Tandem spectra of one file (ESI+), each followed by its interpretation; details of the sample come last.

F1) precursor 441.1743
119.049:3[C8H7O+] 177.050:3 178.052:3 213.035:2[C7H10NaO6+] 227.058:5 245.066:3[C10H13O7+] 271.069:2 289.054:55 290.054:6 326.113:3 355.168:2 397.187:4 423.170:2 439.153:4 439.233:7 441.174:100[precursor]
-> Ion formula probably C19H30NaO10+. This scan alone may not settle the call. Observed at 164 s.

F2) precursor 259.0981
128.061:3 133.100:3 141.045:3 171.081:3[C12H11O+ (loss of C3H4O3)] 185.028:3 187.047:3 189.059:3 201.057:7 203.029:3 205.048:5[C11H9O4+ (loss of C4H6)] 213.094:3 217.044:5 227.074:12 229.049:31[C13H9O4+ (loss of C2H6)] 229.090:4 230.055:5 231.101:5[C14H15O3+ (loss of CO)] 234.946:3 243.101:3 244.073:4 252.952:3 259.097:100[precursor]
-> Tentatively Xanthoxyletin, COc1c2c(cc3oc(=O)ccc13)OC(C)(C)C=C2 or a related isomer (C15H14O4, [M+H]+). Observed at 147 s.
Ranked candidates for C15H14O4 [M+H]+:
- Xanthoxyletin, COc1c2c(cc3oc(=O)ccc13)OC(C)(C)C=C2 0.11
- 4-methoxy-8,8-dimethylpyrano[2,3-f]chromen-2-one, COc1cc(=O)oc2c3c(ccc12)OC(C)(C)C=C3 0.10
- 5-Methoxyseselin, COc1cc2c(c3oc(=O)ccc13)C=CC(C)(C)O2 0.05
- Alloxanthoxyletin, COc1cc2oc(=O)ccc2c2c1C=CC(C)(C)O2 0.04
- something else 0.70

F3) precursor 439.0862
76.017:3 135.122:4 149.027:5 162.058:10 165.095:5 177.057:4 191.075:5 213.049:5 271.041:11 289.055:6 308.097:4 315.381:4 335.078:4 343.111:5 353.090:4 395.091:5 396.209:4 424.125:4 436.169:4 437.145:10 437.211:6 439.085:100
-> The ion is C17H20NaO12+. This scan alone may not settle the call. Observed at 147 s.

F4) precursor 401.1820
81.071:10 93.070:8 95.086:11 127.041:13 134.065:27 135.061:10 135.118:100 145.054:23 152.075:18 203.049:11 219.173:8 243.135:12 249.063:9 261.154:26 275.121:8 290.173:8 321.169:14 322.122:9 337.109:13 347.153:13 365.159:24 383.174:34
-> Ion formula probably C19H29O9+. This scan alone may not settle the call. Observed at 165 s.

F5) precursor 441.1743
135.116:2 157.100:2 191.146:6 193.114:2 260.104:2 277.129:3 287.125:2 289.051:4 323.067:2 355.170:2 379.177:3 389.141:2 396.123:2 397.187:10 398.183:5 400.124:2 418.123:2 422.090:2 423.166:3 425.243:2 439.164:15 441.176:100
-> Ion formula probably C19H30NaO10+. This scan alone may not settle the call. Observed at 160 s.

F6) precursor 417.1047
85.028:39[C4H5O2+] 87.008:18[C3H3O3+] 97.029:22[C5H5O2+] 99.045:8[C5H7O2+] 105.018:31[C3H5O4+] 109.028:17[C6H5O2+] 127.041:100 137.026:31 138.027:7 145.051:99 147.028:11[C5H7O5+] 159.028:47[C6H7O5+] 169.049:72[C8H9O4+] 177.041:9 179.034:20[C9H7O4+] 189.048:10 199.155:8 231.050:21[C9H11O7+] 245.018:7 277.083:7 331.098:25 415.165:10
-> Likely formula C17H20O12 ([M+H]+, ion C17H21O12+). Observed at 146 s.

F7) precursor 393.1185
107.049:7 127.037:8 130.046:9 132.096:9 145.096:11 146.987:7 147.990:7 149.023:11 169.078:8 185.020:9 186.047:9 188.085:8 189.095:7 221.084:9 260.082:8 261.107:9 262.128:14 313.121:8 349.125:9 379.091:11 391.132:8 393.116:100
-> Ion formula probably C17H22NaO9+. This scan alone may not settle the call. Observed at 160 s.

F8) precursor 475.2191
85.030:31[C4H5O2+] 105.019:17[C3H5O4+] 119.086:17[C9H11+] 121.106:12 127.039:31[C6H7O3+] 131.046:11 145.050:27[C6H9O4+] 149.105:11 161.133:20[C12H17+] 191.149:16 207.066:26[C11H11O4+] 207.101:18[C12H15O3+] 207.139:40[C13H19O2+] 209.155:89[C13H21O2+] 210.160:25 225.152:34 227.165:100[C13H23O3+] 231.101:11[C14H15O3+] 387.162:11[C18H27O9+ (loss of C4H8O2)] 392.124:13 429.133:12 473.214:18
-> Ion formula probably C22H35O11+. Observed at 156 s.

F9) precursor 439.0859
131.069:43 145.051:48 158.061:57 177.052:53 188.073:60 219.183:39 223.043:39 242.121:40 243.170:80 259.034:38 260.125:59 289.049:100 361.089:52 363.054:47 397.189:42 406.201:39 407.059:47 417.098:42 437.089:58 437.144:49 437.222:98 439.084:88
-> The ion is C17H20NaO12+. This scan alone may not settle the call. Much of the strong signal is not assigned to this ion. Observed at 156 s.

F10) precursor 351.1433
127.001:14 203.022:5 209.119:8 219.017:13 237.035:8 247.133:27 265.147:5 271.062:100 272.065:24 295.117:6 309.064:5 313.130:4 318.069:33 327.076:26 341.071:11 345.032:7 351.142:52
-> Ion formula probably C16H24NaO7+. Much of the strong signal is not assigned to this ion. Observed at 163 s.

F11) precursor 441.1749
95.087:1 135.114:1 145.085:1[C7H13O3+] 175.149:1[C13H19+] 193.120:3[C10H18NaO2+] 202.937:1 243.048:2 258.113:1 273.020:1[C8H10NaO9+] 289.050:1[C9H14NaO9+] 323.083:1 337.175:1 355.175:1 383.099:1 397.182:12[C18H30NaO8+ (loss of CO2)] 398.187:2 423.106:1 423.174:2 424.179:1 439.155:3 439.240:1 441.174:100[precursor]
-> Ion formula probably C19H30NaO10+. This scan alone may not settle the call. Observed at 159 s.

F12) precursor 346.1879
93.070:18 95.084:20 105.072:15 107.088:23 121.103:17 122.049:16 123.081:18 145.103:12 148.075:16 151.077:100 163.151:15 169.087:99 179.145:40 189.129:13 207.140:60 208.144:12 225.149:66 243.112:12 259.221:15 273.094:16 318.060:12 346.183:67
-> Ion formula probably C16H28NO7+. This ion alone may not settle the call. Observed at 161 s.

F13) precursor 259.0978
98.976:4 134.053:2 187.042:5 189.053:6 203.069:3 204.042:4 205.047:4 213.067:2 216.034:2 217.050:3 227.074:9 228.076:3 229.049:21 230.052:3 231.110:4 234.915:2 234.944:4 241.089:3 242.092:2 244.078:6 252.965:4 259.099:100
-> Losses from the precursor: C3H6 to 217.050. Observed at 164 s.

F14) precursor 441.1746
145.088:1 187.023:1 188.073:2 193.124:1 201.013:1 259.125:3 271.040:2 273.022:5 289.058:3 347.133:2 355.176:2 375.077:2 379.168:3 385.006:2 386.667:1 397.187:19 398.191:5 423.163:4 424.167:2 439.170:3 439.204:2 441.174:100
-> Ion formula probably C19H30NaO10+. This scan alone may not settle the call. Observed at 158 s.

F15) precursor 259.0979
98.980:3 135.109:4 173.104:3 189.052:4 189.076:3 201.022:3 201.057:4 202.096:3 203.072:5[C12H11O3+ (loss of C3H4O)] 205.051:11[C11H9O4+ (loss of C4H6)] 213.054:5[C13H9O3+ (loss of C2H6O)] 217.087:3[C13H13O3+ (loss of C2H2O)] 227.070:11[C14H11O3+ (loss of CH4O)] 229.051:32[C13H9O4+ (loss of C2H6)] 234.957:4 243.067:4[C14H11O4+ (loss of CH4)] 244.074:3 250.065:5 251.135:3 252.954:13 253.946:5 259.097:100[precursor]
-> Ion formula probably C15H15O4+. Observed at 166 s.
Ranked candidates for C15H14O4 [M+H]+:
- Xanthoxyletin, COc1c2c(cc3oc(=O)ccc13)OC(C)(C)C=C2 0.26
- 5-Methoxyseselin, COc1cc2c(c3oc(=O)ccc13)C=CC(C)(C)O2 0.07
- 4-methoxy-8,8-dimethylpyrano[2,3-f]chromen-2-one, COc1cc(=O)oc2c3c(ccc12)OC(C)(C)C=C3 0.04
- 5-methoxy-2,2-dimethylpyrano[3,2-h]chromen-9-one, COc1cc2ccc(=O)oc2c2c1C=CC(C)(C)O2 0.03
- something else 0.60

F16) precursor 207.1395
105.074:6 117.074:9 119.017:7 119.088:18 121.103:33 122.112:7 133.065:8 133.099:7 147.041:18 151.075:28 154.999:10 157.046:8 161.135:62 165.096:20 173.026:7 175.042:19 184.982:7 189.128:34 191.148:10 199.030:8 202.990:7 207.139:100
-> Ion formula probably C13H19O2+. Observed at 162 s.

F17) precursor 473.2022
119.084:7[C9H11+] 121.099:6 127.037:8 133.099:9 135.115:9 137.099:6 149.095:6[C10H13O+] 163.111:6[C11H15O+] 165.131:11 189.127:19[C13H17O+] 191.144:10[C13H19O+] 201.058:6 207.139:100[C13H19O2+] 208.140:7 210.097:5 223.062:8 225.149:7[C13H21O3+] 266.042:6 387.170:16 391.175:6[C21H27O7+ (loss of CH6O4)] 471.180:10 473.195:31
-> Ion formula probably C22H33O11+. Observed at 141 s.

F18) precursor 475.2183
85.030:14 87.007:7[C3H3O3+] 87.044:18[C4H7O2+] 93.071:6[C7H9+] 107.086:7[C8H11+] 123.118:44 127.040:22[C6H7O3+] 145.051:37[C6H9O4+] 147.031:6 147.116:6[C11H15+] 153.093:6 159.028:12[C6H7O5+] 173.134:11 191.148:9 207.069:6 207.139:7[C13H19O2+] 209.155:22[C13H21O2+] 225.147:8[C13H21O3+] 227.165:100[C13H23O3+] 231.052:9 387.105:5 387.163:6[C18H27O9+ (loss of C4H8O2)]
-> Likely formula C22H34O11 ([M+H]+, ion C22H35O11+). Observed at 165 s.

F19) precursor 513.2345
105.071:4[C8H9+] 119.087:5 145.101:6[C11H13+] 159.120:6 161.098:10 173.133:9[C13H17+] 185.135:5 189.091:7[C12H13O2+] 201.131:6 203.108:5[C13H15O2+] 219.140:5 229.130:8 247.133:100[C15H19O3+] 248.142:13 265.147:12 391.178:15[C21H27O7+] 409.188:23[C21H29O8+] 410.191:6 513.233:5[precursor]
-> Likely formula C25H36O11 ([M+H]+, ion C25H37O11+). Observed at 148 s.

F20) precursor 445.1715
85.031:22 109.018:8 127.040:11 139.079:7 145.053:8 147.058:7 147.082:10[C10H11O+] 159.029:9[C6H7O5+] 161.092:7 167.107:9[C10H15O2+] 179.109:16 197.119:100[C11H17O3+] 198.119:9 200.024:7 201.025:8[C4H9O9+] 231.051:16[C9H11O7+] 289.049:11 325.142:7 339.136:8 343.125:7[C12H23O11+] 363.159:7 409.161:7
-> Likely formula C20H28O11 ([M+H]+, ion C20H29O11+). This scan alone may not settle the call. Observed at 149 s.

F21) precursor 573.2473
119.047:2 121.101:2[C9H13+] 145.049:2[C6H9O4+] 146.059:4[C9H8NO+] 160.079:4 161.074:2 167.072:3 175.040:9[C10H7O3+] 177.059:3 193.053:2 197.059:2[C13H9O2+] 205.087:3[C12H13O3+] 205.135:4[C12H17N2O+] 207.067:18[C11H11O4+] 219.067:2 234.081:2 310.104:2 351.106:2 366.136:5[C21H20NO5+] 561.709:2 571.235:3 573.245:100[precursor]
-> Ion formula probably C29H37N2O10+. This scan alone may not settle the call. Observed at 149 s.

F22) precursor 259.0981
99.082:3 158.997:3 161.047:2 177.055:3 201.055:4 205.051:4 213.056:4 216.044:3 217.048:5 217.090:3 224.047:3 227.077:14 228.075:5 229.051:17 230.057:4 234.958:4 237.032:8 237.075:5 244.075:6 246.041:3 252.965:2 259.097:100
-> Ion formula probably C15H15O4+. Observed at 146 s.

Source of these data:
Organism: Citrus sinensis
Acquired on: maXis 4G
Preparation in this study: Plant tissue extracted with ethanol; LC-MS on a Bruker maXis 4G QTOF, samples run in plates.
Genotype: rootstock: Swingle
Strain: Hamlin
Hlb disease rating: 3.5
Material: Leaf
Health: Sick
Data set: UCR citrus Valencia Citron 2D leaf mapping
Accession: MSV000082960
